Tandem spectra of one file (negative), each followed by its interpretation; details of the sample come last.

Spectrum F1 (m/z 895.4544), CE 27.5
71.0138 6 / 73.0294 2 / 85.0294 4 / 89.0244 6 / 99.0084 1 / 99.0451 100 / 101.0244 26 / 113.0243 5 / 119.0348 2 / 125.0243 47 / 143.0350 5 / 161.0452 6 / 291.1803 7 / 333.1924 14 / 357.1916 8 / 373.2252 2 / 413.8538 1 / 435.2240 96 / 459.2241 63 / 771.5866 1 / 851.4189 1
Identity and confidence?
Best ion formula, uncertain: C42H71O20-. (p = 0.68).
Peaks: 71.0138 C3H3O2- | 89.0244 C3H5O3- | 99.0451 C5H7O2- | 101.0244 C4H5O3- | 113.0243 C5H5O3- | 125.0243 C6H5O3- | 143.0350 C6H7O4- | 161.0452 C6H9O5- | 333.1924 C16H29O7- | 357.1916 C18H29O7- | 435.2240 C20H35O10- | 459.2241 C22H35O10-

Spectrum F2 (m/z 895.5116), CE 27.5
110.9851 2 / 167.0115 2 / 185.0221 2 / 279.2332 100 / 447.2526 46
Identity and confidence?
Best ion formula, uncertain: C44H81O14P2-. (p = 0.60).
Peaks: 279.2332 C18H31O2- | 447.2526 C22H40O7P-

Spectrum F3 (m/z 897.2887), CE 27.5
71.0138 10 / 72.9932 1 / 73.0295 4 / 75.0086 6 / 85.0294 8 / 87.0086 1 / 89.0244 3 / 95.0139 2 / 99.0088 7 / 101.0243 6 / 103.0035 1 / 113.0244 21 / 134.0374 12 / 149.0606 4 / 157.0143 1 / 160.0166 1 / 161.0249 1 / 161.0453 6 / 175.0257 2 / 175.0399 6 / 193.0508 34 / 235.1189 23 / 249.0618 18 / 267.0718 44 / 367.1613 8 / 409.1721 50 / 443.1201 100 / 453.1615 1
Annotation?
By mass alone: 113.0244 C5H5O3-, 101.0243 C4H5O3-, 99.0088 C4H3O3-, 85.0294 C4H5O2-, 75.0086 C2H3O3-, 71.0138 C3H3O2-. Commonly read as 113.0244 (hexuronic acid or hexose fragment), though other structures fit.

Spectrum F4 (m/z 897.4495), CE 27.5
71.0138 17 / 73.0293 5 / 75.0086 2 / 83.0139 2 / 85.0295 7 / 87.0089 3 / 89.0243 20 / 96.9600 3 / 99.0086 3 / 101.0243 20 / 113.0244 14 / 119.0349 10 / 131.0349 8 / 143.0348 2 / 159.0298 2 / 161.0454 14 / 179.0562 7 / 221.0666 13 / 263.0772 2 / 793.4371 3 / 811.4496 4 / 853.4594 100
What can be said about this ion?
C45H69O18-; most likely C45H70O18 as [M-H]-. No structure assigned. (p = 0.90).
Peaks: 71.0138 C3H3O2- | 73.0293 C3H5O2- | 85.0295 C4H5O2- | 89.0243 C3H5O3- | 101.0243 C4H5O3- | 113.0244 C5H5O3- | 119.0349 C4H7O4- | 131.0349 C5H7O4- | 161.0454 C6H9O5- | 179.0562 C6H11O6- | 221.0666 C8H13O7- | 811.4496 C42H67O15- (loss of C3H2O3) | 853.4594 C44H69O16- (loss of CO2)

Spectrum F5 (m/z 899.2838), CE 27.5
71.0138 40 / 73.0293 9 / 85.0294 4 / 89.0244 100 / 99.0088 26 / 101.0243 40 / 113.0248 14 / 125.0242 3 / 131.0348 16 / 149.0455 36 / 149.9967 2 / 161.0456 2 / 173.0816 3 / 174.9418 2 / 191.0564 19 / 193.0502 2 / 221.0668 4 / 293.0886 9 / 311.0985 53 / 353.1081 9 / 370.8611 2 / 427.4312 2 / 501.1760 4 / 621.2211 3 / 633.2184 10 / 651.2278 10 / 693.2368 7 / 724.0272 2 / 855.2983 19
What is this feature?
Best ion formula, uncertain: C40H51O23-. (p = 0.79).
Peaks: 71.0138 C3H3O2- | 73.0293 C3H5O2- | 89.0244 C3H5O3- | 99.0088 C4H3O3- | 101.0243 C4H5O3- | 113.0248 C5H5O3- | 131.0348 C5H7O4- | 149.0455 C5H9O5- | 191.0564 C7H11O6- | 221.0668 C8H13O7- | 293.0886 C11H17O9- | 311.0985 C11H19O10- | 633.2184 C31H37O14-

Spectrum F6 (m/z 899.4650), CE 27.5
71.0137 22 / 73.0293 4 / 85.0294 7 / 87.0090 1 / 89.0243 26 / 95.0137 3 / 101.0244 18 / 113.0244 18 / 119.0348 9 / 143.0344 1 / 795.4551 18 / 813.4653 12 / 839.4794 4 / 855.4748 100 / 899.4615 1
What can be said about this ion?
C45H71O18-; most likely C45H72O18 as [M-H]-. No structure assigned. (p = 0.89).
Peaks: 71.0137 C3H3O2- | 73.0293 C3H5O2- | 85.0294 C4H5O2- | 89.0243 C3H5O3- | 101.0244 C4H5O3- | 113.0244 C5H5O3- | 119.0348 C4H7O4- | 795.4551 C42H67O14- | 813.4653 C42H69O15- (loss of C3H2O3) | 855.4748 C44H71O16- (loss of CO2) | 899.4615 C45H71O18- (precursor)

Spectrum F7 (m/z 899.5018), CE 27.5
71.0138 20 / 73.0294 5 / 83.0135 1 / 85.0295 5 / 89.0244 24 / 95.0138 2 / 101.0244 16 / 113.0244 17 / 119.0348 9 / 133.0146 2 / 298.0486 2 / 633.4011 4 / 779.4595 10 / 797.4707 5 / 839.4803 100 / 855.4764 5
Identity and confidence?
Best ion formula, uncertain: C46H75O17-. (p = 0.82).
Peaks: 71.0138 C3H3O2- | 73.0294 C3H5O2- | 85.0295 C4H5O2- | 89.0244 C3H5O3- | 101.0244 C4H5O3- | 113.0244 C5H5O3- | 119.0348 C4H7O4- | 779.4595 C42H67O13- | 797.4707 C42H69O14- | 839.4803 C44H71O15- (loss of C2H4O2) | 855.4764 C44H71O16- (loss of C2H4O)

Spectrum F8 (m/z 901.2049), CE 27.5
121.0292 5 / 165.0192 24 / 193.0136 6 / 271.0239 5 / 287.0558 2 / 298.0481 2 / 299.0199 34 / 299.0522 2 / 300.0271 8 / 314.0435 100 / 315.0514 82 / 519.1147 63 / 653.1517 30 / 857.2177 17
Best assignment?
Best ion formula, uncertain: C41H41O23-. (p = 0.78).
Peaks: 121.0292 C7H5O2- | 165.0192 C8H5O4- | 193.0136 C9H5O5- | 314.0435 C16H10O7-• | 315.0514 C16H11O7- | 519.1147 C24H23O13- | 653.1517 C32H29O15- | 857.2177 C40H41O21- (loss of CO2)

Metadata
Organism listed for the study: Astragalus membranaceus
Instrument: Q Exactive
Title: Reference metabolome of Astragalus membranaceus, several tissues, redundant spectra removed
